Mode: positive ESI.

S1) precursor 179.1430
81.0703 (10, C6H9+), 83.0861 (21, C6H11+), 93.0703 (24, C7H9+), 95.0854 (10, C7H11+), 100.1125 (24), 105.0702 (10, C8H9+), 107.0858 (16, C8H11+), 111.9685 (8), 119.0857 (20, C9H11+), 121.1014 (100), 122.1046 (9), 123.0807 (20, C8H11O+), 133.1012 (10), 139.9821 (9), 155.9753 (9), 157.9925 (8), 161.1325 (36, C12H17+), 179.1432 (33, C12H19O+ (precursor))
Assignment: C12H19O+; most likely C12H18O as [M+H]+. No structure assigned. tR 5.9 min.

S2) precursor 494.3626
74.0970 (100, C4H12N+), 95.0858 (60, C7H11+), 107.0858 (28, C8H11+), 109.1016 (57, C8H13+), 119.0858 (36, C9H11+), 121.1016 (29), 123.0807 (37, C8H11O+), 133.1014 (40), 135.1169 (44), 137.0966 (20, C9H13O+), 151.1479 (21, C11H19+), 175.1481 (76, C13H19+), 193.1587 (78, C13H21O+), 225.1641 (21, C17H21+), 243.1734 (27), 283.2050 (20), 435.3256 (36, C30H43O2+), 494.3648 (33, C32H48NO3+ (precursor))
Assignment: Best ion formula, uncertain: C32H48NO3+. This ion alone may not settle the call. tR 6.3 min.

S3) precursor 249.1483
81.0706 (39, C6H9+), 95.0858 (58, C7H11+), 105.0702 (50, C8H9+), 107.0858 (49, C8H11+), 109.1016 (40, C8H13+), 119.0855 (77, C9H11+), 121.1013 (39), 135.1168 (51), 161.1325 (56, C12H17+), 175.1479 (97, C13H19+), 185.1324 (59, C14H17+), 189.1276 (41, C13H17O+), 191.1794 (55), 195.1168 (73, C15H15+), 203.1428 (68, C14H19O+), 209.1322 (100), 231.1385 (52, C15H19O2+), 249.1474 (86, C15H21O3+ (precursor))
Assignment: C15H21O3+; most likely C15H20O3 as [M+H]+. No structure assigned. tR 6.0 min.

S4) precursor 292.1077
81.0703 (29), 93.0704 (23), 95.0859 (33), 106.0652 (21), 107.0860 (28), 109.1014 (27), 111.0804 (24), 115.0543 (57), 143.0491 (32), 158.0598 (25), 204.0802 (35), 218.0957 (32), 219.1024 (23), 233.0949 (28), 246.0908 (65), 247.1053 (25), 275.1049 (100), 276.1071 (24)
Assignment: Fragments with one fitting formula: 158.0598 C10H8NO+, 143.0491 C10H7O+, 115.0543 C9H7+, 111.0804 C7H11O+, 109.1014 C8H13+, 107.0860 C8H11+, 106.0652 C7H8N+, 95.0859 C7H11+, 93.0704 C7H9+, 81.0703 C6H9+. tR 6.0 min.

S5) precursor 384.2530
74.0970 (100, C4H12N+), 86.0605 (65, C4H8NO+), 107.0855 (10, C8H11+), 109.1011 (11, C8H13+), 157.1011 (100, C12H13+), 158.1051 (14), 171.1166 (13, C13H15+), 183.1157 (9), 197.1323 (83, C15H17+), 198.1353 (14), 209.1326 (13, C16H17+), 257.1890 (9), 279.2101 (31), 280.2135 (9), 303.1943 (10), 325.2157 (11), 328.2633 (11, C22H34NO+), 370.2724 (8)
Assignment: Best ion formula, uncertain: C24H34NO3+. tR 5.8 min.

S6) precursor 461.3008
57.0706 (11, C4H9+), 69.0706 (5, C5H9+), 74.0970 (100, C4H12N+), 75.1000 (5), 95.0861 (5, C7H11+), 107.0857 (8, C8H11+), 145.1019 (6), 213.1272 (10, C15H17O+), 221.8723 (5), 221.8954 (9), 231.1755 (6, C16H23O+), 255.1736 (11), 271.1696 (5, C18H23O2+), 283.1677 (6), 300.1940 (9), 301.1790 (6), 328.1908 (5, C20H26NO3+), 329.1736 (6)
Assignment: Best ion formula, uncertain: C26H41N2O5+. tR 5.9 min.

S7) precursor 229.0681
81.0700 (5, C6H9+), 95.0859 (9), 107.0492 (4, C7H7O+), 109.1010 (5), 119.0851 (5), 131.0852 (5), 143.0852 (4), 145.1013 (6), 147.0804 (15, C10H11O+), 157.1006 (4), 159.0803 (10, C11H11O+), 159.1161 (4), 171.1163 (5), 173.0956 (5), 185.1317 (5), 212.0652 (100, C14H12S+•), 213.0689 (16), 229.0679 (35, C14H13OS+ (precursor))
Assignment: Best ion formula, uncertain: C14H13OS+. This spectrum alone may not be enough to confirm it. tR 6.0 min.
Possible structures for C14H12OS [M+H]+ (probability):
2,8-dimethyldibenzothiophene 5-oxide, Cc1ccc2c(c1)-c1cc(C)ccc1S2=O 0.11
2-methyl-9H-thioxanthene 10-oxide, Cc1ccc2c(c1)Cc1ccccc1S2=O 0.03
something else 0.86

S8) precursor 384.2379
74.0970 (100), 86.0605 (31), 95.0862 (14, C7H11+), 107.0855 (15, C8H11+), 157.1011 (50, C12H13+), 167.1069 (15, C10H15O2+), 171.1163 (14, C13H15+), 173.1329 (16), 197.1327 (36, C15H17+), 215.1427 (18), 233.1524 (14), 243.1740 (43, C17H23O+), 279.2100 (16), 285.1848 (14, C19H25O2+), 303.1939 (20), 328.2634 (17), 349.2013 (19, C20H29O5+), 370.2742 (19)
Assignment: Best ion formula, uncertain: C20H34NO6+. tR 5.8 min.

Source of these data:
Source given for the study: environmental samples
Acquired on: Q Exactive HF
Preparation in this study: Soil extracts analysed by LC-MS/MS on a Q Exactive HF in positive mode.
Method: positive mode LC-MS/MS, Q Exactive HF
Setting: forest
Material: forest soil
Dataset: Tuebingen Forest Soil Meta-Metabolome
Keywords: Soil, Meta-Metabolome
